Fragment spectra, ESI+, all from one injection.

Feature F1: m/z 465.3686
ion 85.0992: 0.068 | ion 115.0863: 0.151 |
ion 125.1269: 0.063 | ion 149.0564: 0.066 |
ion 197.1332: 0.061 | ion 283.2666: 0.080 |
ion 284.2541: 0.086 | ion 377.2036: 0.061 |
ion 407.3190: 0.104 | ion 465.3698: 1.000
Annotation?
Fragments with one fitting formula: 115.0863 C5H11N2O+. RT = 8.9 min

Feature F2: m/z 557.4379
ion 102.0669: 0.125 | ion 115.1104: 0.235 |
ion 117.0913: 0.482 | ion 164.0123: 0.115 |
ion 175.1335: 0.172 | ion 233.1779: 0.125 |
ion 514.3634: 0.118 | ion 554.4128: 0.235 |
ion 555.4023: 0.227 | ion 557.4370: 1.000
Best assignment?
Tentative composition C30H62NaO7+. Another ion of the same compound would help confirm this. RT = 8.7 min

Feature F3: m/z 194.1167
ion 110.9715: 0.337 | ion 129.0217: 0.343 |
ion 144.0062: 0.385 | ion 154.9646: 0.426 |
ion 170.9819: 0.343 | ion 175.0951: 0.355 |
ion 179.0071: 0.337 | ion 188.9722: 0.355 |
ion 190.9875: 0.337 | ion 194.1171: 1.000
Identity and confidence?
Tentative composition C11H16NO2+. The call may need more than this one scan. Much of the strong signal is not assigned to this ion. RT = 10.0 min

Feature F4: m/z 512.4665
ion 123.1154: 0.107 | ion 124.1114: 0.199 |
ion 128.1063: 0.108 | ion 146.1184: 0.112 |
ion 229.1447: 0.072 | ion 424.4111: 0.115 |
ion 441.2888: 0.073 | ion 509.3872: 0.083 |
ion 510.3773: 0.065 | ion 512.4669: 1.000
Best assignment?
Tentative composition C31H62NO4+. RT = 8.9 min

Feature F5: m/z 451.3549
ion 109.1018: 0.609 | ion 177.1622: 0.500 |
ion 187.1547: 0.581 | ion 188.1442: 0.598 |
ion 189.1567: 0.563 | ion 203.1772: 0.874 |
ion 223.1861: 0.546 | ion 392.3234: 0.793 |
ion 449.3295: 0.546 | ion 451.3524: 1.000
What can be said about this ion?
Tentative composition C31H47O2+. Much of the strong signal is not assigned to this ion. RT = 8.2 min

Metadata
Sample origin: Homo sapiens
MS platform: maXis
Material: skin swab, middle finger
Extract: ethanol-water (1:1)
Method: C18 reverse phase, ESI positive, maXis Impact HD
Clinical group: healthy
Data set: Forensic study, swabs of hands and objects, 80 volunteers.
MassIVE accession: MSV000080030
